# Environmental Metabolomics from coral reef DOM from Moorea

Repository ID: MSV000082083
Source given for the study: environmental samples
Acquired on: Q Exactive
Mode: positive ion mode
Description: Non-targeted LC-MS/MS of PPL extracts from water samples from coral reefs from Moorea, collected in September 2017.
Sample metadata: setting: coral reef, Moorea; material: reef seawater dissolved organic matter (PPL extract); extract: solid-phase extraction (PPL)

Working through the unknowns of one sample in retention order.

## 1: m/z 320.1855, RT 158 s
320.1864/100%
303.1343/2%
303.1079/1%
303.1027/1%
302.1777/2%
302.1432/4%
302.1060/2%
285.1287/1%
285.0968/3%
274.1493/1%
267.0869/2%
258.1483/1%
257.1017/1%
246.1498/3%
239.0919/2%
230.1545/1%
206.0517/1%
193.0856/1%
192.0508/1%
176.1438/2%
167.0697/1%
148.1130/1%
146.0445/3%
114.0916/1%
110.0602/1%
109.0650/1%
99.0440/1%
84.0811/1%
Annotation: Small ions: 114.0916 C6H12NO+, 110.0602 C6H8NO+, 109.0650 C7H9O+, 99.0440 C5H7O2+, 84.0811 C5H10N+.

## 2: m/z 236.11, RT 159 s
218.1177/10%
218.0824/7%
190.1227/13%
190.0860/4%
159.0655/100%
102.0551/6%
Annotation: No annotation.

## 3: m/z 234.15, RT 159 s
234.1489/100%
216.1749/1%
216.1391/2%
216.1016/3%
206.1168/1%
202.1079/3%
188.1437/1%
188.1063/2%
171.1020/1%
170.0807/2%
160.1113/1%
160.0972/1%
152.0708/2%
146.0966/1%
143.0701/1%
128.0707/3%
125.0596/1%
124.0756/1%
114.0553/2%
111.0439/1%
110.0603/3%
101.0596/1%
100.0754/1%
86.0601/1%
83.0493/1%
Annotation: Small ions: 152.0708 C8H10NO2+, 146.0966 C10H12N+, 128.0707 C6H10NO2+, 125.0596 C7H9O2+, 124.0756 C7H10NO+, 114.0553 C5H8NO2+, 111.0439 C6H7O2+, 110.0603 C6H8NO+, 101.0596 C5H9O2+, 100.0754 C5H10NO+, 86.0601 C4H8NO+, 83.0493 C5H7O+.

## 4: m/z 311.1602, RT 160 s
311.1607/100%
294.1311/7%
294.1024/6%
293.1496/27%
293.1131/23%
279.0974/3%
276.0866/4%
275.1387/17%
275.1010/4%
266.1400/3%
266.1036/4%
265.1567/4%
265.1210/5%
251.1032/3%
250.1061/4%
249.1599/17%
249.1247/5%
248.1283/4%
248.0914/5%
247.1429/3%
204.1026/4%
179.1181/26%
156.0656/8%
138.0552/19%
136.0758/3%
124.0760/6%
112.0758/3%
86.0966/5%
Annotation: Small ions: 156.0656 C7H10NO3+, 138.0552 C7H8NO2+, 136.0758 C8H10NO+, 124.0760 C7H10NO+, 112.0758 C6H10NO+, 86.0966 C5H12N+.

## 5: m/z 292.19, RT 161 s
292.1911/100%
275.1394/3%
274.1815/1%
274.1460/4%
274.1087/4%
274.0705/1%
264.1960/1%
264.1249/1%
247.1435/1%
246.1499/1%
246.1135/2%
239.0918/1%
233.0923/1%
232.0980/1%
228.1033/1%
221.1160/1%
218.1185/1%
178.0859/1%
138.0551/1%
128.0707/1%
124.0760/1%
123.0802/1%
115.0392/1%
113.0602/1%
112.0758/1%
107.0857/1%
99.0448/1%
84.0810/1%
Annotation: Small ions: 138.0551 C7H8NO2+, 128.0707 C6H10NO2+, 124.0760 C7H10NO+, 123.0802 C8H11O+, 115.0392 C5H7O3+, 113.0602 C6H9O2+, 112.0758 C6H10NO+, 107.0857 C8H11+, 84.0810 C5H10N+.

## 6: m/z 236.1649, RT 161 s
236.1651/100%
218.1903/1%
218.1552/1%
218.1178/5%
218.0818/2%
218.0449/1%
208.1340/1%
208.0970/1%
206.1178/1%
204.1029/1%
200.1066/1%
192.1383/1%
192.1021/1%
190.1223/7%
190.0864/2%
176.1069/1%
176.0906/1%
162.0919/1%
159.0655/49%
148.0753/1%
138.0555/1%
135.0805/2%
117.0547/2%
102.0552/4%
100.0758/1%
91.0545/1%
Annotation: Small ions: 102.0552 C4H8NO2+.

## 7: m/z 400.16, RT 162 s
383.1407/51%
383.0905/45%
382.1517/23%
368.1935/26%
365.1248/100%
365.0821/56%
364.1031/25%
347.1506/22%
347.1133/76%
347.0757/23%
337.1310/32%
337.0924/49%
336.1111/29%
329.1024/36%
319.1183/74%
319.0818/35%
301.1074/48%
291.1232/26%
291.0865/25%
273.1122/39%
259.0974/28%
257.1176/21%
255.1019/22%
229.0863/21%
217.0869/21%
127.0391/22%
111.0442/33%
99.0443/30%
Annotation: Small ions: 127.0391 C6H7O3+, 111.0442 C6H7O2+, 99.0443 C5H7O2+.

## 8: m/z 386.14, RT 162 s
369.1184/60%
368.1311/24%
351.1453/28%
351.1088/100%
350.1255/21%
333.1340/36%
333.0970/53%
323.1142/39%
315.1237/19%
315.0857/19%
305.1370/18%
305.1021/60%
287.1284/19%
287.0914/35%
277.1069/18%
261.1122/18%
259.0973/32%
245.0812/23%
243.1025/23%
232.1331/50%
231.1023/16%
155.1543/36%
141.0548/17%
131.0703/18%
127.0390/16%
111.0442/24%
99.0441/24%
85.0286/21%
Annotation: Probably not a sample metabolite as such: calcium adduct ion, CaC12H30N2O7S+.

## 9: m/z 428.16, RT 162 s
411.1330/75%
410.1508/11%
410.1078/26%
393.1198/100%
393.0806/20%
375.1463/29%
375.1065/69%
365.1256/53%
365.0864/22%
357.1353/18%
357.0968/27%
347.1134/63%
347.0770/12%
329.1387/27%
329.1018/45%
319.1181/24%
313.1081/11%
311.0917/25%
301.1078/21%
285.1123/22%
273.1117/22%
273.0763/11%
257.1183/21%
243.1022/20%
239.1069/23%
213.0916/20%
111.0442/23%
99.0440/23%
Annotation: Small ions: 111.0442 C6H7O2+, 99.0440 C5H7O2+.

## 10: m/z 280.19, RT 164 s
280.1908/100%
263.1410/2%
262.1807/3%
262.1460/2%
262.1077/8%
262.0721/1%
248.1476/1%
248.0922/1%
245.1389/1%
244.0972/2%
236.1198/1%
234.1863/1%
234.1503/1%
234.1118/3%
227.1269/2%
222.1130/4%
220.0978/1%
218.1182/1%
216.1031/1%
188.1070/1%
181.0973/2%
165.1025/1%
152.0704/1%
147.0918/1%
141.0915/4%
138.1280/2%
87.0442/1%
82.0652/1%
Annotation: Small ions: 152.0704 C8H10NO2+, 141.0915 C8H13O2+, 138.1280 C9H16N+, 87.0442 C4H7O2+, 82.0652 C5H8N+.

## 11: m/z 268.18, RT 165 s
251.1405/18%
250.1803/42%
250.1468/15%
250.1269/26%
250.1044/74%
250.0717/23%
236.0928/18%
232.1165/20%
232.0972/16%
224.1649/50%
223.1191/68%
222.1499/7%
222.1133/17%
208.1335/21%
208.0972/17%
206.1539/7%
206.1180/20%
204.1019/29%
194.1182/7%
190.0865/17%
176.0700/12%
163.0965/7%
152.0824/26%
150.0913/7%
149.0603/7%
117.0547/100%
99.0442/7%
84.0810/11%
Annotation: Small ions: 84.0810 C5H10N+.

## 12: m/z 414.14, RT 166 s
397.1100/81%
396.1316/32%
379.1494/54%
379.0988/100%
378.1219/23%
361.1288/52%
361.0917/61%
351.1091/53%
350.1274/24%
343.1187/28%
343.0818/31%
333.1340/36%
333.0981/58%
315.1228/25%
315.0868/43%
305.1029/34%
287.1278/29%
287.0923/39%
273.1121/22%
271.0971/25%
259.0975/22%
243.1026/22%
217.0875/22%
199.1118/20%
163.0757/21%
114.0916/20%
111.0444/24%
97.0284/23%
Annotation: Small ions: 114.0916 C6H12NO+, 111.0444 C6H7O2+, 97.0284 C5H5O2+.

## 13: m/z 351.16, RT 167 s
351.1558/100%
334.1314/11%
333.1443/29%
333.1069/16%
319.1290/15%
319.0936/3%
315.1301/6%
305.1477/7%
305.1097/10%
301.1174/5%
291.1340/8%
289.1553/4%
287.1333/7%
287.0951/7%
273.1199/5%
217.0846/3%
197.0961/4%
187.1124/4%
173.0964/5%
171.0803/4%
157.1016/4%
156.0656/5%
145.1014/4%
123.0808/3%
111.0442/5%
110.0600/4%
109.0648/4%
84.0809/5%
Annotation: Small ions: 157.1016 C12H13+, 156.0656 C7H10NO3+, 145.1014 C11H13+, 123.0808 C8H11O+, 111.0442 C6H7O2+, 110.0600 C6H8NO+, 109.0648 C7H9O+, 84.0809 C5H10N+.

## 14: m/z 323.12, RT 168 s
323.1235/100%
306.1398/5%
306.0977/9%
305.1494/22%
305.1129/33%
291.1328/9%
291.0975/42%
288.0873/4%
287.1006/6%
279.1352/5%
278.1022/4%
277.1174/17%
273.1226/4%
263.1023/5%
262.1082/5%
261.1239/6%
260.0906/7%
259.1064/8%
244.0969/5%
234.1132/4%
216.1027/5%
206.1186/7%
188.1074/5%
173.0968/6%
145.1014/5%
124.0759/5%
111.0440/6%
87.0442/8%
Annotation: Small ions: 145.1014 C11H13+, 124.0759 C7H10NO+, 111.0440 C6H7O2+, 87.0442 C4H7O2+.

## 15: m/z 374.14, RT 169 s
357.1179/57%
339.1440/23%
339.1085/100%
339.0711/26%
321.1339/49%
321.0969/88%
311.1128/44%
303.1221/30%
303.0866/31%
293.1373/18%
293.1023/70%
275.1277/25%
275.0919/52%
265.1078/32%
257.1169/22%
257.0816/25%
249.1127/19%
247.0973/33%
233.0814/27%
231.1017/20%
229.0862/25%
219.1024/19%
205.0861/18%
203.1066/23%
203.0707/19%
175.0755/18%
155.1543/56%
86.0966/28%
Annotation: Probably not a sample metabolite as such: calcium adduct ion, CaC16H29NO4Cl+.

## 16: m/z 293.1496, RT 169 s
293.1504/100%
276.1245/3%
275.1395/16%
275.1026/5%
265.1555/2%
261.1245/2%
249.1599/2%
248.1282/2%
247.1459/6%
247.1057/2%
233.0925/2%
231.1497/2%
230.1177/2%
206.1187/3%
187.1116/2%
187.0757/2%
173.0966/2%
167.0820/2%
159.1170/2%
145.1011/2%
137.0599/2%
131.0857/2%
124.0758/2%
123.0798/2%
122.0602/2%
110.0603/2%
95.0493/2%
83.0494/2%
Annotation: Small ions: 167.0820 C8H11N2O2+, 159.1170 C12H15+, 145.1011 C11H13+, 137.0599 C8H9O2+, 131.0857 C10H11+, 124.0758 C7H10NO+, 122.0602 C7H8NO+, 110.0603 C6H8NO+, 95.0493 C6H7O+, 83.0494 C5H7O+.

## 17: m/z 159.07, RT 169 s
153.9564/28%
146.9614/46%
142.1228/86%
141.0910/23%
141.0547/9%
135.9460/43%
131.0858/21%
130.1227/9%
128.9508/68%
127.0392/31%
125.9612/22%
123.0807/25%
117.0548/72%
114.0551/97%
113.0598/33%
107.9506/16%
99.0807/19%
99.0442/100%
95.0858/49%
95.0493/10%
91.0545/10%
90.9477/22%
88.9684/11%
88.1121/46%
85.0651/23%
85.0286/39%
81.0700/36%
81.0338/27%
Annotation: Reads as inorganic or metal-containing ion. A better scan would help confirm this.

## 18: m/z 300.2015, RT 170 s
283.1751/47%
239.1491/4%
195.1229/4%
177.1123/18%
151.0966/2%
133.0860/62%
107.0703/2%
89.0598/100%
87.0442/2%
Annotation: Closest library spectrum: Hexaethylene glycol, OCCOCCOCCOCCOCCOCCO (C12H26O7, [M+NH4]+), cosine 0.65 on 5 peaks; too weak to name it. Small ions: 89.0598 C4H9O2+.

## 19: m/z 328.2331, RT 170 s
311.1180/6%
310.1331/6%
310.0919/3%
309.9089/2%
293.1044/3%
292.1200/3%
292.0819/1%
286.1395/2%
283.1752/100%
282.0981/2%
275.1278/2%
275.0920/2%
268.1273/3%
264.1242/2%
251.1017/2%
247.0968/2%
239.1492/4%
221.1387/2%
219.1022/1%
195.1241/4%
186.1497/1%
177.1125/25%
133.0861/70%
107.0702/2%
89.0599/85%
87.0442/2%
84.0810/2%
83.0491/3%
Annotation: Small ions: 89.0599 C4H9O2+.
